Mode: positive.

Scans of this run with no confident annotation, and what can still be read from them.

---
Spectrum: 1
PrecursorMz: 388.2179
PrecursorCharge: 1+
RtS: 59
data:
  60.0449: 24  # C2H6NO+
  70.0654: 77  # C4H8N+
  72.0811: 54  # C4H10N+
  84.0446: 23  # C4H6NO+
  84.0809: 57  # C5H10N+
  86.0967: 100  # C5H12N+
  101.0711: 24  # C4H9N2O+
  129.0658: 41  # C5H9N2O2+
  129.1025: 54  # C6H13N2O+
  132.1023: 24  # C6H14NO2+
  143.1180: 33  # C7H15N2O+
  155.0815: 22  # C7H11N2O2+
  189.1236: 41  # C8H17N2O3+ (C8H13N3O3 lost)
  201.0872: 11  # C8H13N2O4+ (C8H17N3O2 lost)
-> C16H30N5O6+; most likely C16H29N5O6 as [M+H]+. No structure assigned. Class: Polypeptides.

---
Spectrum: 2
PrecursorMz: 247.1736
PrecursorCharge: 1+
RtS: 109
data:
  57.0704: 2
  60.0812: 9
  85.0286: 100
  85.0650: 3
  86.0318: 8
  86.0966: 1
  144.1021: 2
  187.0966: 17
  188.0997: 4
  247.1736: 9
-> Fragments with one fitting formula: 60.0812 C3H10N+. Formula candidates: C13H27O2S+ (47% of fragment height). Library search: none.

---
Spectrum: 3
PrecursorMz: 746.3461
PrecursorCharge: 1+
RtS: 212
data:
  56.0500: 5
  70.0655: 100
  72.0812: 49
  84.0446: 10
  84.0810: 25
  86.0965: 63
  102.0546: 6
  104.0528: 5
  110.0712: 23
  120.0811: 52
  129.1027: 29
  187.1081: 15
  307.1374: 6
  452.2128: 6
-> Fragments with one fitting formula: 129.1027 C6H13N2O+, 120.0811 C8H10N+, 110.0712 C5H8N3+, 102.0546 C4H8NO2+, 86.0965 C5H12N+, 84.0810 C5H10N+, 84.0446 C4H6NO+, 72.0812 C4H10N+, 70.0655 C4H8N+, 56.0500 C3H6N+. Commonly read as 120.0811 (phenylalanine immonium), 110.0712 (histidine immonium), 86.0965 (leucine or isoleucine immonium), though other structures fit. No confident formula. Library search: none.

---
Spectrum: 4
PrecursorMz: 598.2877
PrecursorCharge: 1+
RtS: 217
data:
  70.0655: 36  # C4H8N+
  72.0812: 20  # C4H10N+
  74.0605: 4  # C3H8NO+
  84.0447: 12  # C4H6NO+
  84.0808: 6  # C5H10N+
  86.0966: 100  # C5H12N+
  101.0715: 4
  120.0809: 64  # C8H10N+
  129.1026: 14  # C6H13N2O+
  173.1284: 6  # C8H17N2O2+
  205.0973: 17  # C11H13N2O2+
  233.1639: 5
  281.1141: 17  # C13H17N2O5+
  318.1808: 14  # C17H24N3O3+
-> Best ion formula, uncertain: C30H40N5O8+. A better scan would help confirm this.

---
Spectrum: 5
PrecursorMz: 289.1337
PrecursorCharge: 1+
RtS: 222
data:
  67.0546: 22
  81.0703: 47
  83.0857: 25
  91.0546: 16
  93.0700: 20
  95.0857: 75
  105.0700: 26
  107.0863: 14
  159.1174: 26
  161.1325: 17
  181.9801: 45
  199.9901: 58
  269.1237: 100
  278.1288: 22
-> Fragments with one fitting formula: 161.1325 C12H17+, 159.1174 C12H15+, 105.0700 C8H9+, 95.0857 C7H11+, 93.0700 C7H9+, 91.0546 C7H7+, 83.0857 C6H11+, 81.0703 C6H9+, 67.0546 C5H7+. Commonly read as 91.0546 (benzyl or tropylium), though other structures fit. No confident formula. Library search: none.

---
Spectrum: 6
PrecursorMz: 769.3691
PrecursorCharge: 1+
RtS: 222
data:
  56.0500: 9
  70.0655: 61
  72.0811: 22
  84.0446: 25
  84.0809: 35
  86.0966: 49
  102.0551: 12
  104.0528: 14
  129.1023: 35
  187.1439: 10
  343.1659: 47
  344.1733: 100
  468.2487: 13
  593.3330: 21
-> Fragments with one fitting formula: 129.1023 C6H13N2O+, 102.0551 C4H8NO2+, 86.0966 C5H12N+, 84.0809 C5H10N+, 84.0446 C4H6NO+, 72.0811 C4H10N+, 70.0655 C4H8N+, 56.0500 C3H6N+. Commonly read as 86.0966 (leucine or isoleucine immonium), 84.0809 (lysine or pipecolate immonium), 84.0446 (glutamate or glutamine fragment), though other structures fit. No confident formula. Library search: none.

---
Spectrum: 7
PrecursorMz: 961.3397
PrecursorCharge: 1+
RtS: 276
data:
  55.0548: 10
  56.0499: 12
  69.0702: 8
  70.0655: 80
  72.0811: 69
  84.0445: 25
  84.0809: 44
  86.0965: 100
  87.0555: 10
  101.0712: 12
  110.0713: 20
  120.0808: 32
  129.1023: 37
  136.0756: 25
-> Fragments with one fitting formula: 136.0756 C8H10NO+, 129.1023 C6H13N2O+, 120.0808 C8H10N+, 110.0713 C5H8N3+, 101.0712 C4H9N2O+, 87.0555 C3H7N2O+, 86.0965 C5H12N+, 84.0809 C5H10N+, 84.0445 C4H6NO+, 72.0811 C4H10N+, 70.0655 C4H8N+, 69.0702 C5H9+, 56.0499 C3H6N+, 55.0548 C4H7+. Commonly read as 136.0756 (tyrosine immonium), 120.0808 (phenylalanine immonium), 110.0713 (histidine immonium), though other structures fit. No confident formula. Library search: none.

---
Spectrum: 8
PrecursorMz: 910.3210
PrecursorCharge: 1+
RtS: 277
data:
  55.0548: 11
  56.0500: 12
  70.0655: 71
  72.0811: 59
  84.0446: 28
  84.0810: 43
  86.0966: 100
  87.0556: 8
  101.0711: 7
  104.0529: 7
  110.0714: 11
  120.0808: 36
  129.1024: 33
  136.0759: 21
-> Fragments with one fitting formula: 136.0759 C8H10NO+, 129.1024 C6H13N2O+, 120.0808 C8H10N+, 110.0714 C5H8N3+, 101.0711 C4H9N2O+, 87.0556 C3H7N2O+, 86.0966 C5H12N+, 84.0810 C5H10N+, 84.0446 C4H6NO+, 72.0811 C4H10N+, 70.0655 C4H8N+, 56.0500 C3H6N+, 55.0548 C4H7+. Commonly read as 136.0759 (tyrosine immonium), 120.0808 (phenylalanine immonium), 86.0966 (leucine or isoleucine immonium), though other structures fit. No confident formula. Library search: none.

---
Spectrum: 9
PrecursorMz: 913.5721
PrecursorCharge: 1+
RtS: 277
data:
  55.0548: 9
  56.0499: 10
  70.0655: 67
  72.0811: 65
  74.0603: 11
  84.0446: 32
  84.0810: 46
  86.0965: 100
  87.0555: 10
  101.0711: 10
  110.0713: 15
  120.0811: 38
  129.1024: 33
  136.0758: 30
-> Fragments with one fitting formula: 136.0758 C8H10NO+, 129.1024 C6H13N2O+, 120.0811 C8H10N+, 110.0713 C5H8N3+, 101.0711 C4H9N2O+, 87.0555 C3H7N2O+, 86.0965 C5H12N+, 84.0810 C5H10N+, 84.0446 C4H6NO+, 74.0603 C3H8NO+, 72.0811 C4H10N+, 70.0655 C4H8N+, 56.0499 C3H6N+, 55.0548 C4H7+. Commonly read as 136.0758 (tyrosine immonium), 120.0811 (phenylalanine immonium), 86.0965 (leucine or isoleucine immonium), though other structures fit. No confident formula. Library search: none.

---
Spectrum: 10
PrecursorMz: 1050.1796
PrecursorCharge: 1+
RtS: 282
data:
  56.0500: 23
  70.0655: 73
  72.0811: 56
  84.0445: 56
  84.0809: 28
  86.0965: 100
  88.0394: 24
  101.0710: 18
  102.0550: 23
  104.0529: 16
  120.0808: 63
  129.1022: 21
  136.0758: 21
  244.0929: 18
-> Fragments with one fitting formula: 136.0758 C8H10NO+, 129.1022 C6H13N2O+, 120.0808 C8H10N+, 102.0550 C4H8NO2+, 101.0710 C4H9N2O+, 88.0394 C3H6NO2+, 86.0965 C5H12N+, 84.0809 C5H10N+, 84.0445 C4H6NO+, 72.0811 C4H10N+, 70.0655 C4H8N+, 56.0500 C3H6N+. Commonly read as 136.0758 (tyrosine immonium), 120.0808 (phenylalanine immonium), 86.0965 (leucine or isoleucine immonium), though other structures fit. No confident formula. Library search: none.

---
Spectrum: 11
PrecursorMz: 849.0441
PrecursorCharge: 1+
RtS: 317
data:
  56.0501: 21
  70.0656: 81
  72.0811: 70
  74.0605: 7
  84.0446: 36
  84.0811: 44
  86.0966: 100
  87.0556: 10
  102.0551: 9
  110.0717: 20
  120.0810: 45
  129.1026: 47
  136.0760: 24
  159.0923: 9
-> Fragments with one fitting formula: 159.0923 C10H11N2+, 136.0760 C8H10NO+, 129.1026 C6H13N2O+, 120.0810 C8H10N+, 102.0551 C4H8NO2+, 87.0556 C3H7N2O+, 86.0966 C5H12N+, 84.0811 C5H10N+, 84.0446 C4H6NO+, 74.0605 C3H8NO+, 72.0811 C4H10N+, 70.0656 C4H8N+, 56.0501 C3H6N+. Commonly read as 136.0760 (tyrosine immonium), 120.0810 (phenylalanine immonium), 86.0966 (leucine or isoleucine immonium), though other structures fit. No confident formula. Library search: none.

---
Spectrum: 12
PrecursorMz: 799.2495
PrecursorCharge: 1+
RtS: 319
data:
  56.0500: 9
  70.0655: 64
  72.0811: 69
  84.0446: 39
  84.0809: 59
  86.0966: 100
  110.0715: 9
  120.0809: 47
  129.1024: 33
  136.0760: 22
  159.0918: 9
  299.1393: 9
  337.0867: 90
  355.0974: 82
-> Fragments with one fitting formula: 159.0918 C10H11N2+, 136.0760 C8H10NO+, 129.1024 C6H13N2O+, 120.0809 C8H10N+, 110.0715 C5H8N3+, 86.0966 C5H12N+, 84.0809 C5H10N+, 84.0446 C4H6NO+, 72.0811 C4H10N+, 70.0655 C4H8N+, 56.0500 C3H6N+. Commonly read as 136.0760 (tyrosine immonium), 120.0809 (phenylalanine immonium), 86.0966 (leucine or isoleucine immonium), though other structures fit. No confident formula. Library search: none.
